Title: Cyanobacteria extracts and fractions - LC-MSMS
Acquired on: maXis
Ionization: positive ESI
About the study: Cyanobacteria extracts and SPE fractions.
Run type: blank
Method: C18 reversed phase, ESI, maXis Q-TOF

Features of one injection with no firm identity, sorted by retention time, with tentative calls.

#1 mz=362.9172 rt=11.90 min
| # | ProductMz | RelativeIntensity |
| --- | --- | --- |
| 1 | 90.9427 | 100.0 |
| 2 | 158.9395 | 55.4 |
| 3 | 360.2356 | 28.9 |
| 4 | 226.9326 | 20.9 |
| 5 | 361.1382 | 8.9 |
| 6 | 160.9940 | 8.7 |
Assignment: Likely inorganic or metal-containing ion. Estimated probability 0.80.

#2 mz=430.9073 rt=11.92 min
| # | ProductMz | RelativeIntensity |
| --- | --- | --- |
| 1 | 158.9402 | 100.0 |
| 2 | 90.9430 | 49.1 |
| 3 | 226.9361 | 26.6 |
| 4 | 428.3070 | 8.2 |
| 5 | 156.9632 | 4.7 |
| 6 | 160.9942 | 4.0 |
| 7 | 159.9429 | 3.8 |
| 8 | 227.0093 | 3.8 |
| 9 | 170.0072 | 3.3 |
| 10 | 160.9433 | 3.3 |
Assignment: Likely inorganic or metal-containing ion. Estimated probability 0.80.

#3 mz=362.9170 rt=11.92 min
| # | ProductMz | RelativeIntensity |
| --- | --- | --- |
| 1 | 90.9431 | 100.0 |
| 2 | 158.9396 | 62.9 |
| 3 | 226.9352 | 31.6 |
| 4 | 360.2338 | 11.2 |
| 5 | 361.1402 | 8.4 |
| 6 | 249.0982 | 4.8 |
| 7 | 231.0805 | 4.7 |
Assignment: Likely inorganic or metal-containing ion. Estimated probability 0.80.

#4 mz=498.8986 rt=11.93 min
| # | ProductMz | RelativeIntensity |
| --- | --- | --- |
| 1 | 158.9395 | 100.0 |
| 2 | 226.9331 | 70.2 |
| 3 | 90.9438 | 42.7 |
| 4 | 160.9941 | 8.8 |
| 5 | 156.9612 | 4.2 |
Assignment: Likely inorganic or metal-containing ion. Estimated probability 0.80.

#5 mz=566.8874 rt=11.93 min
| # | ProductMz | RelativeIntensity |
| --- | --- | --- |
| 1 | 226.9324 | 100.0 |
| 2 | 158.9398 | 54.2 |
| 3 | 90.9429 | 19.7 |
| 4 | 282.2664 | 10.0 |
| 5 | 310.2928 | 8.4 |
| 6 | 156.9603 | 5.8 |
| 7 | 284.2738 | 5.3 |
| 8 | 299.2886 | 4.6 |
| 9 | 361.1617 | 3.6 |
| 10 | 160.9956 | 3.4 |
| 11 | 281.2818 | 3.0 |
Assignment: Likely inorganic or metal-containing ion. Estimated probability 0.80.

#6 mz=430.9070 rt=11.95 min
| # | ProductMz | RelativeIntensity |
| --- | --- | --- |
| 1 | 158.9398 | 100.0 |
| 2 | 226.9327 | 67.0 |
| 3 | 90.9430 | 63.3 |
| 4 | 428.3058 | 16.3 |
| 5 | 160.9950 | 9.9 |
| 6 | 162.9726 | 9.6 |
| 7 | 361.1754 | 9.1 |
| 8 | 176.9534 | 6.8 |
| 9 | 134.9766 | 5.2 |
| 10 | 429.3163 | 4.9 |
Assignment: Likely inorganic or metal-containing ion. Estimated probability 0.80.

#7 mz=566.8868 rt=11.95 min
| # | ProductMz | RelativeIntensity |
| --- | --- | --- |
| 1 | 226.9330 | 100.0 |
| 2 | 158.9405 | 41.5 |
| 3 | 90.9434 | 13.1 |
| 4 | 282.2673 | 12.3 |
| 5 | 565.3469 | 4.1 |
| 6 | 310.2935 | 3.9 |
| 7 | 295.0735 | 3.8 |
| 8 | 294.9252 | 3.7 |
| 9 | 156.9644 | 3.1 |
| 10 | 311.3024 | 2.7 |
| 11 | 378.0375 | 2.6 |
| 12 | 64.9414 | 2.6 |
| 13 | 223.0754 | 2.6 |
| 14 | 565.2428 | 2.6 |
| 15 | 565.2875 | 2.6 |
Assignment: Likely inorganic or metal-containing ion. Estimated probability 0.80.

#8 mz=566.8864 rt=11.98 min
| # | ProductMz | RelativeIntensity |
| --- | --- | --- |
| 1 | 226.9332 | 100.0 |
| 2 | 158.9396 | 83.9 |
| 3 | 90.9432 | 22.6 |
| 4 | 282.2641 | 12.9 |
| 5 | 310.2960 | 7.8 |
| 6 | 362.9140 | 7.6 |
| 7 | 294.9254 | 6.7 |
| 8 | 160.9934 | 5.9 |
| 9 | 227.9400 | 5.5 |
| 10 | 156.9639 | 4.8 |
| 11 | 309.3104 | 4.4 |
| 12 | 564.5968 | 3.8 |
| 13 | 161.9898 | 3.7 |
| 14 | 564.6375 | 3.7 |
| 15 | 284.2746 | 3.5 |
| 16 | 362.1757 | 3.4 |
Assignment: Likely inorganic or metal-containing ion. Estimated probability 0.80.

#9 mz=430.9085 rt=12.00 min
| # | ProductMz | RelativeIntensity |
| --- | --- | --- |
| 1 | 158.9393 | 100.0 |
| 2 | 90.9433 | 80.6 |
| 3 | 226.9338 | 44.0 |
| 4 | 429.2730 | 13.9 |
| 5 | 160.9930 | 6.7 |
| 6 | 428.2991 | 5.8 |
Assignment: Likely inorganic or metal-containing ion. Estimated probability 0.80.

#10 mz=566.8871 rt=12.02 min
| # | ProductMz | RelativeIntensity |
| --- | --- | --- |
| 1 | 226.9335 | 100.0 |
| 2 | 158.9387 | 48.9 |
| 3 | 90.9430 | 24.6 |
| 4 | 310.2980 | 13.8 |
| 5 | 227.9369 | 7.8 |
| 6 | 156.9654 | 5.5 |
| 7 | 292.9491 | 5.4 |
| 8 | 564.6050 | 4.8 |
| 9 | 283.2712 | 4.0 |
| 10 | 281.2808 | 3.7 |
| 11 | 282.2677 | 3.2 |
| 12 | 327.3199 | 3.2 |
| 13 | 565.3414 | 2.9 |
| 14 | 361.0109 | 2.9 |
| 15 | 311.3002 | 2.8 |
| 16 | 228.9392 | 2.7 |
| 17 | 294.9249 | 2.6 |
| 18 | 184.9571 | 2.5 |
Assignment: Likely inorganic or metal-containing ion. Estimated probability 0.80.

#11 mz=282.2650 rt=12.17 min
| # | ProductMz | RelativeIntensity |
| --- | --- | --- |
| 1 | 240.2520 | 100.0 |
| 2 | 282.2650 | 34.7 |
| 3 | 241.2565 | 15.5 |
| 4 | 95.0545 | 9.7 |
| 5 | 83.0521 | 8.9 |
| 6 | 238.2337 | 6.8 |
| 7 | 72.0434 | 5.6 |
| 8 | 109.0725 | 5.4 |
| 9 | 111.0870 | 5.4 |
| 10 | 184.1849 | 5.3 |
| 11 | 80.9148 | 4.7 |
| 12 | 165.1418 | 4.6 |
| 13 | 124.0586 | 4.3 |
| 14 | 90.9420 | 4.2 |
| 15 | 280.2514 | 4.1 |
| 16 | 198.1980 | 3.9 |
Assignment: Neutral losses: C2H2O to 240.2520. Formula: undetermined. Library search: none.

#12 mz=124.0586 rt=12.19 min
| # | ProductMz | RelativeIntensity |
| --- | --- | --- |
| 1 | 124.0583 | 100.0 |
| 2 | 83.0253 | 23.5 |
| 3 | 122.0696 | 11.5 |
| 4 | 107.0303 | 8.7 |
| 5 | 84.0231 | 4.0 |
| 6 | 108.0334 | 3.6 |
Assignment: Neutral losses: NH3 to 107.0303. Ion formula probably C2H7N5Na+. This scan alone may not settle the call.

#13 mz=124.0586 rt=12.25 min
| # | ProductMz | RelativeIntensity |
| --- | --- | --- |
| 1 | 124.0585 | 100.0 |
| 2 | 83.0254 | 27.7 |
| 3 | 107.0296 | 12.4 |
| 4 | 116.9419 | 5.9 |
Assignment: Ion formula probably C2H7N5Na+. This scan alone may not settle the call.

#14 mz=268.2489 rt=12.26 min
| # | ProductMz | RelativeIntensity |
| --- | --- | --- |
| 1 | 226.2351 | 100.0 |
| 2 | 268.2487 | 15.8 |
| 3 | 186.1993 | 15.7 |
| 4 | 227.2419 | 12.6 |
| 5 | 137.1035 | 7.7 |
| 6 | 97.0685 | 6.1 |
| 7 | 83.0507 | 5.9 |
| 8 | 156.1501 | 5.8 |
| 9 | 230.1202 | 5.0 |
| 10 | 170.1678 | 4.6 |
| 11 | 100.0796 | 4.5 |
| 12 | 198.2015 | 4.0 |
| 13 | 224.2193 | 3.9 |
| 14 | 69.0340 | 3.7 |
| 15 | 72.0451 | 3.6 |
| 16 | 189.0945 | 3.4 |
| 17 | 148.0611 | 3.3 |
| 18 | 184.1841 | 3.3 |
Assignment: Neutral losses: C2H2O to 226.2351. Formula: undetermined. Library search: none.

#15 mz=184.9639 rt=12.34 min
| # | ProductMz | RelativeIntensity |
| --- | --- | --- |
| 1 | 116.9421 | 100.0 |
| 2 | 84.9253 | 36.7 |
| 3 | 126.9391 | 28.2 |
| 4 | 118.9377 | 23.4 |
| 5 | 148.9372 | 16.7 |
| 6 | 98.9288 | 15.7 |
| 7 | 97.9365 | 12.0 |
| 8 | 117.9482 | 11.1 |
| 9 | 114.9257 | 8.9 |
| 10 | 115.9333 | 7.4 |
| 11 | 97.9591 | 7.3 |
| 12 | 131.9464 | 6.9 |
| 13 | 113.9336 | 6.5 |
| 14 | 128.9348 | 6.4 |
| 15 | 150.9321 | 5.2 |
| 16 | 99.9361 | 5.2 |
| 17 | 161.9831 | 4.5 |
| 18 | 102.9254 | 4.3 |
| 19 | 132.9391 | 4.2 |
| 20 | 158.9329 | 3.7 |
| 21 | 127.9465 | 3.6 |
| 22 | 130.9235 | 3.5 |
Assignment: Likely inorganic or metal-containing ion. Estimated probability 0.80.
